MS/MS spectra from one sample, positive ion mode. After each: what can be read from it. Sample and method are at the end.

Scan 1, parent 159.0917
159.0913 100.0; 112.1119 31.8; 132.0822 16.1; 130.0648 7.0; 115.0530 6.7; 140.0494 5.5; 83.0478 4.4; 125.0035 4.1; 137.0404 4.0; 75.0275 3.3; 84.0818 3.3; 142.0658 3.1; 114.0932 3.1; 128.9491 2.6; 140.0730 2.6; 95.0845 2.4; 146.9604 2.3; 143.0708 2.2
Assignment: Tentative composition C10H11N2+. Eluted at 1.6 min.

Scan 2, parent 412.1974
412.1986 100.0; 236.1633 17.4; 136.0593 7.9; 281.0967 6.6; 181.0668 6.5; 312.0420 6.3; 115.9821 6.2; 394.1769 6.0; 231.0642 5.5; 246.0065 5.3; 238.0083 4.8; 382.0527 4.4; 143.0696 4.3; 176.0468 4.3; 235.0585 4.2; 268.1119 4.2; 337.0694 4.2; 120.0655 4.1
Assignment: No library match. Formula: undetermined. By mass alone: 143.0696 C7H11O3+, 120.0655 C4H10NO3+. Eluted at 1.7 min.

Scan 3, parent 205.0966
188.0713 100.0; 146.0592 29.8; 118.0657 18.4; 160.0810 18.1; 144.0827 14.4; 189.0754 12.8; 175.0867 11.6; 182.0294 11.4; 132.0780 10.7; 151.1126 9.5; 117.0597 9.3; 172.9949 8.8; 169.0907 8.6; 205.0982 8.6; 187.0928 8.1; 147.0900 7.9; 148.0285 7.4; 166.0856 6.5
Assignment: Ion formula C11H13N2O2+; adduct and structure open. Eluted at 1.7 min.

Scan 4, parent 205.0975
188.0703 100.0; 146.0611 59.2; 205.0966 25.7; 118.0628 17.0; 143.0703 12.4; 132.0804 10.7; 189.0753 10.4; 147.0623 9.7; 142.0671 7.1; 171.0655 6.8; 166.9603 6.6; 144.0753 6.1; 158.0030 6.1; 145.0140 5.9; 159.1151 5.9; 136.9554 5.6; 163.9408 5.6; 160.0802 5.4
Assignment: Likely Tryptophan, NC(Cc1c[nH]c2ccccc12)C(=O)O (C11H12N2O2, [M+H]+). A better scan would help confirm this. Estimated probability 0.84. Eluted at 1.7 min.
Peaks: 205.0966 = C11H13N2O2+ precursor | 188.0703 = C11H10NO2+ | 132.0804 = C9H10N+ (piece *Cc1c[nH]c2ccccc12)
Possible structures for C11H12N2O2 [M+H]+ (probability): Tryptophan, NC(Cc1c[nH]c2ccccc12)C(=O)O: 0.84 | not listed: 0.16

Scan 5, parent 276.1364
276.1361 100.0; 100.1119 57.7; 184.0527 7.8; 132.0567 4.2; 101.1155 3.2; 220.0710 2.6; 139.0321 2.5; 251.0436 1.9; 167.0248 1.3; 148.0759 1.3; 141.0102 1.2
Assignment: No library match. Tentative formulas, best first: C12H23NO4P+, score 0.14. By mass alone: 100.1119 C6H14N+. Eluted at 1.6 min.

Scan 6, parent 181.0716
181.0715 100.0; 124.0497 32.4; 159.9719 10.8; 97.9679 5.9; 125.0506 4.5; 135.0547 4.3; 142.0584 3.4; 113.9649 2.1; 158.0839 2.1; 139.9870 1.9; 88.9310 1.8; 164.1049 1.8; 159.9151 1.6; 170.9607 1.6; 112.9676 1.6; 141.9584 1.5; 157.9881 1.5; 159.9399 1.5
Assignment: Tentatively Theophylline, Cn1c(=O)c2[nH]cnc2n(C)c1=O (C7H8N4O2, [M+H]+). Estimated probability 0.56. Eluted at 1.6 min.
Peaks: 181.0715 = C7H9N4O2+ precursor | 124.0497 = C5H6N3O+
Possible structures for C7H8N4O2 [M+H]+ (probability): Theophylline, Cn1c(=O)c2[nH]cnc2n(C)c1=O: 0.56 | Paraxanthine, Cn1c(O)nc2ncn(C)c2c1=O: 0.04 | not listed: 0.40

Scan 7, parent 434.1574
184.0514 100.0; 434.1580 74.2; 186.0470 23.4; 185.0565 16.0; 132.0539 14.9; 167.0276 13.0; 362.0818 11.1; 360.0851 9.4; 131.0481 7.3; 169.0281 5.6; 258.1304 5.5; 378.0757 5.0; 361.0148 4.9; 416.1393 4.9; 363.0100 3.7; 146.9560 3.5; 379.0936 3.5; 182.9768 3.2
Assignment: Tentative composition C19H29ClNO8+. Estimated probability 0.56. Eluted at 1.7 min.
Peaks: 434.1580 = C19H29ClNO8+ precursor | 360.0851 = C15H19ClNO7+ | 184.0514 = C9H11ClNO+ | 131.0481 = C9H7O+
Possible structures for C19H28ClNO8 [M+H]+ (probability): CC(NC(C)(C)C)C(OC1OC(C(=O)O)C(O)C(O)C1O)c1cccc(Cl)c1O (in silico): 0.11 | not listed: 0.89

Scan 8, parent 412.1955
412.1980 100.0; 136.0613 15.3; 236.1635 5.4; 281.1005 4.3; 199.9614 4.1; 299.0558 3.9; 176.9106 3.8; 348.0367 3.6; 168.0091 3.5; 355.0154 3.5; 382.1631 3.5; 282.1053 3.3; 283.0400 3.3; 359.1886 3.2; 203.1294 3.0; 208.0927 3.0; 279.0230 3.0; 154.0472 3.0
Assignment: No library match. Formula: undetermined. Losses from the precursor: C6H8O6 to 236.1635. By mass alone: 136.0613 C5H6N5+. Commonly read as 136.0613 (protonated adenine), though other structures fit. Eluted at 1.7 min.

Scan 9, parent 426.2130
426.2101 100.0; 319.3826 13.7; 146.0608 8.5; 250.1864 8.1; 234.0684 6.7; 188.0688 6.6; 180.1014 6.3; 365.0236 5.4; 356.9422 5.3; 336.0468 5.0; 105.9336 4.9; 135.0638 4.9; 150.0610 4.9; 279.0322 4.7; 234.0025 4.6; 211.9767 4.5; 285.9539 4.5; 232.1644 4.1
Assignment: Tentative composition C21H32NO8+. A better scan would help confirm this. Eluted at 1.6 min.

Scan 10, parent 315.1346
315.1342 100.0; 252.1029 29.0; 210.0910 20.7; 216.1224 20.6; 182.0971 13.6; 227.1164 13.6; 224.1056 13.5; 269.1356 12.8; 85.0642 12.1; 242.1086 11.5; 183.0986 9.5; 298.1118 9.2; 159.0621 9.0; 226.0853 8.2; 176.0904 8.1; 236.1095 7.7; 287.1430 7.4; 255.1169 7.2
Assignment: Ion formula C17H19N2O4+; adduct and structure open. A better scan would help confirm this. Eluted at 1.8 min.

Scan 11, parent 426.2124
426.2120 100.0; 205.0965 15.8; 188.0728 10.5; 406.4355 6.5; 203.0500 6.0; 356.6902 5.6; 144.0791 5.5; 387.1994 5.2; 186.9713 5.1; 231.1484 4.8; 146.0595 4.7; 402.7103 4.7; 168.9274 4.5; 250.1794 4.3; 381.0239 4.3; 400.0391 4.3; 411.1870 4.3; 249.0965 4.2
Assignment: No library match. Formula: undetermined. Losses from the precursor: C6H8O6 to 250.1794. Eluted at 1.6 min.

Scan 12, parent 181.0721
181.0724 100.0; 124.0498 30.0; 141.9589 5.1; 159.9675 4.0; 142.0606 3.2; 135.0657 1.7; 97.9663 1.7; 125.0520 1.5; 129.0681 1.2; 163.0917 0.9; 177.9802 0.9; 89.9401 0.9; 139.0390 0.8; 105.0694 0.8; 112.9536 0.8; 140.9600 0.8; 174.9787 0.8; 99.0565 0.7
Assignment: Likely Theophylline, Cn1c(=O)c2[nH]cnc2n(C)c1=O (C7H8N4O2, [M+H]+). Class: Imidazopyrimidines. Estimated probability 0.75. Eluted at 1.6 min.
Peaks: 181.0724 = C7H9N4O2+ precursor | 142.0606 = C5H8N3O2+ | 135.0657 = C6H7N4+ | 124.0498 = C5H6N3O+
Possible structures for C7H8N4O2 [M+H]+ (probability): Theophylline, Cn1c(=O)c2[nH]cnc2n(C)c1=O: 0.75 | Paraxanthine, Cn1c(O)nc2ncn(C)c2c1=O: 0.11 | not listed: 0.14

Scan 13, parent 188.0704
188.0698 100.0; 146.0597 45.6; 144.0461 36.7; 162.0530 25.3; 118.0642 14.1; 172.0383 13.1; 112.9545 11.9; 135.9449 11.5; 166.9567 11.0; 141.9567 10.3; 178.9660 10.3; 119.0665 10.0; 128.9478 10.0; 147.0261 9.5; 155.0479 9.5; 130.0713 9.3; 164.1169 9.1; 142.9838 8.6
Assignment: Ion formula C11H10NO2+; adduct and structure open. Possibly formed in the source. Eluted at 1.8 min.

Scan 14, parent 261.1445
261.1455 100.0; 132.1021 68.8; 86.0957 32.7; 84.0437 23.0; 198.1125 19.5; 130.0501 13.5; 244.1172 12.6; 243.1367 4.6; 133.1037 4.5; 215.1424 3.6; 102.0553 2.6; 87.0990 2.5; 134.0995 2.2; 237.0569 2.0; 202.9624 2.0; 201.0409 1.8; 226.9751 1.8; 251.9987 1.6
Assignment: [M+H]+ of C11H20N2O5; a weak lead is gamma-Glutamylleucine, CC(C)CC(NC(=O)CCC(N)C(=O)O)C(=O)O or something close to it. Estimated probability 0.55. Eluted at 1.7 min.
Peaks: 261.1455 = C11H21N2O5+ precursor | 244.1172 = C11H18NO5+ | 198.1125 = C10H16NO3+ | 132.1021 = C6H14NO2+ | 130.0501 = C5H8NO3+ | 86.0957 = C5H12N+ | 84.0437 = C4H6NO+
Possible structures for C11H20N2O5 [M+H]+ (probability): gamma-Glutamylleucine, CC(C)CC(NC(=O)CCC(N)C(=O)O)C(=O)O: 0.55 | gamma-Glu-Ile, CCC(C)C(NC(=O)CCC(N)C(=O)O)C(=O)O: 0.15 | 2-[[(4S)-4-amino-4-carboxybutanoyl]amino]hexanoic acid, CCCCC(NC(=O)CCC(N)C(=O)O)C(=O)O: 0.08 | not listed: 0.22

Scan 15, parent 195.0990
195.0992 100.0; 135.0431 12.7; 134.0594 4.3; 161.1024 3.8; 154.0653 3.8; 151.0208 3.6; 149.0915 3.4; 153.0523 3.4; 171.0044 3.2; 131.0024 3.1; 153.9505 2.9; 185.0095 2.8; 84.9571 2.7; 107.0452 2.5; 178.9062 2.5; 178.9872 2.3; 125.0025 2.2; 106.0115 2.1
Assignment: Tentative composition C9H16NaO3+. A better scan would help confirm this. Eluted at 1.8 min.

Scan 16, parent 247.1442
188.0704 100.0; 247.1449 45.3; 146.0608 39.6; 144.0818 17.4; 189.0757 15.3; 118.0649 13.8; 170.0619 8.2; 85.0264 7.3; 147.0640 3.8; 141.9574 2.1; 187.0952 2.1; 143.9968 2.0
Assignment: Ion formula C14H19N2O2+; adduct and structure open. A better scan would help confirm this. Estimated probability 0.97. Eluted at 1.7 min.
Peaks: 247.1449 = C14H19N2O2+ precursor | 188.0704 = C11H10NO2+ | 146.0608 = C9H8NO+ | 118.0649 = C8H8N+

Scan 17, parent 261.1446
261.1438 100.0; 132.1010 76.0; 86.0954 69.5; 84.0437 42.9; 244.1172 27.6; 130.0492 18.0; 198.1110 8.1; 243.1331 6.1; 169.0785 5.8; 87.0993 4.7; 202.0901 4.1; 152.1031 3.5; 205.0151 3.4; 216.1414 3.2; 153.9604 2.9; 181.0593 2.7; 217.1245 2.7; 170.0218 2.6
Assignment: [M+H]+ of C11H20N2O5; a weak lead is gamma-Glutamylleucine, CC(C)CC(NC(=O)CCC(N)C(=O)O)C(=O)O or something close to it. Class: Carboxylic acids and derivatives. A better scan would help confirm this. Estimated probability 0.54. Eluted at 1.6 min.
Peaks: 261.1438 = C11H21N2O5+ precursor | 244.1172 = C11H18NO5+ | 243.1331 = C11H19N2O4+ | 132.1010 = C6H14NO2+ | 130.0492 = C5H8NO3+ | 86.0954 = C5H12N+ | 84.0437 = C4H6NO+
Possible structures for C11H20N2O5 [M+H]+ (probability): gamma-Glutamylleucine, CC(C)CC(NC(=O)CCC(N)C(=O)O)C(=O)O: 0.39 | gamma-Glu-Ile, CCC(C)C(NC(=O)CCC(N)C(=O)O)C(=O)O: 0.27 | 2-[[(4S)-4-amino-4-carboxybutanoyl]amino]hexanoic acid, CCCCC(NC(=O)CCC(N)C(=O)O)C(=O)O: 0.03 | not listed: 0.31

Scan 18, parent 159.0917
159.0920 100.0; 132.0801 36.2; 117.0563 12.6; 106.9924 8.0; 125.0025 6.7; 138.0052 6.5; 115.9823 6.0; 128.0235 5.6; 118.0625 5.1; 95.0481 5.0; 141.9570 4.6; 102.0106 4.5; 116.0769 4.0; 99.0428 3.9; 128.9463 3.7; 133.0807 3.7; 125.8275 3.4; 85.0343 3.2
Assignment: Ion C10H11N2+, likely [M+H]+ of C10H10N2; structure open. Eluted at 1.6 min.

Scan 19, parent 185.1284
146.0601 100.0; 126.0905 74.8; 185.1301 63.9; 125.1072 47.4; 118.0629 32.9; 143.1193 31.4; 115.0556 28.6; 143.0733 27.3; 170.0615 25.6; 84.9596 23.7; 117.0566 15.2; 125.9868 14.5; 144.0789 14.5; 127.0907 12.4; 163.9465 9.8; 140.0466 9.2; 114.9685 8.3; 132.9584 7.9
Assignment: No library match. Formula: undetermined. Losses from the precursor: C2H4O2 to 125.1072. By mass alone: 125.1072 C7H13N2+. Eluted at 1.6 min.

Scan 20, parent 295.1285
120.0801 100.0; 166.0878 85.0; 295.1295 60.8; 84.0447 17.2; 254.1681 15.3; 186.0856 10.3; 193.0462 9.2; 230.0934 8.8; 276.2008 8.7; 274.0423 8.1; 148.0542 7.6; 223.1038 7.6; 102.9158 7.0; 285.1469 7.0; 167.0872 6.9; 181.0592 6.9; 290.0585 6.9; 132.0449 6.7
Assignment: Tentatively Glutamylphenylalanine, NC(CCC(=O)NC(Cc1ccccc1)C(=O)O)C(=O)O (C14H18N2O5, [M+H]+). Class: Carboxylic acids and derivatives. Estimated probability 0.56. Eluted at 1.7 min.
Peaks: 295.1295 = C14H19N2O5+ precursor | 132.0449 = C8H6NO+ | 120.0801 = C8H10N+ | 84.0447 = C4H6NO+
Possible structures for C14H18N2O5 [M+H]+ (probability): Glutamylphenylalanine, NC(CCC(=O)NC(Cc1ccccc1)C(=O)O)C(=O)O: 0.56 | not listed: 0.44

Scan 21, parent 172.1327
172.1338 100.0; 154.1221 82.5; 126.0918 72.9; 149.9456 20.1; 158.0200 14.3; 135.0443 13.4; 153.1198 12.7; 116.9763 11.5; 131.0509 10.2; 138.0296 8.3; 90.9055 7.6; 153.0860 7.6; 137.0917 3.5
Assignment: Tentative composition C9H18NO2+. Estimated probability 0.70. Eluted at 1.6 min.
Peaks: 172.1338 = C9H18NO2+ precursor | 154.1221 = C9H16NO+ | 126.0918 = C7H12NO+

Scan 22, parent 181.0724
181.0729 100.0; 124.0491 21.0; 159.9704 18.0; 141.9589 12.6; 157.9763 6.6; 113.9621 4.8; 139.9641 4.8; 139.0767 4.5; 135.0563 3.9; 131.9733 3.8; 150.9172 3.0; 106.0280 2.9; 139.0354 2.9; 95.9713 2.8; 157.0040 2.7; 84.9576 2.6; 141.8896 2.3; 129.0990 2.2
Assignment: Ion formula C7H9N4O2+; adduct and structure open. A better scan would help confirm this. Eluted at 1.6 min.

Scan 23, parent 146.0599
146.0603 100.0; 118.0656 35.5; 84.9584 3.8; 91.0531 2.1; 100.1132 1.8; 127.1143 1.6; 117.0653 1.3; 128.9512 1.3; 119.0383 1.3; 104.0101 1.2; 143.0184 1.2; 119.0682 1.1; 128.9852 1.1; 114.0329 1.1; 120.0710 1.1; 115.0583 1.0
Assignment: Ion formula C9H8NO+; adduct and structure open. A better scan would help confirm this. Estimated probability 0.96. Eluted at 1.6 min.
Peaks: 146.0603 = C9H8NO+ precursor | 118.0656 = C8H8N+ | 91.0531 = C7H7+

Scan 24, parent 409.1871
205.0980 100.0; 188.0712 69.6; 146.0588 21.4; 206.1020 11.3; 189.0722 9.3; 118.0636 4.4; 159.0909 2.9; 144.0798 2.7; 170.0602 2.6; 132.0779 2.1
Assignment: Ion formula C22H25N4O4+; adduct and structure open. A better scan would help confirm this. Eluted at 1.6 min.

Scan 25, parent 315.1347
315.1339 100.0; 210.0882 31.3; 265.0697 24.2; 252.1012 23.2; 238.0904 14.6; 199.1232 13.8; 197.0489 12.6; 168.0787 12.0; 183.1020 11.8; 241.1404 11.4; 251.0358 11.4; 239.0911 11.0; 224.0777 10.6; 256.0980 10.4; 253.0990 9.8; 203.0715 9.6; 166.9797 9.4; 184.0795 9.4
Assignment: Tentative composition C17H19N2O4+. A better scan would help confirm this. Eluted at 1.8 min.

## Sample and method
Species: Homo sapiens
Instrument: maXis 4G
Preparation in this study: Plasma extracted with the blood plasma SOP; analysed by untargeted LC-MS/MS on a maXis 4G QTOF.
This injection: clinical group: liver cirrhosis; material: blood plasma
Study: Nobel twin study blood plasma
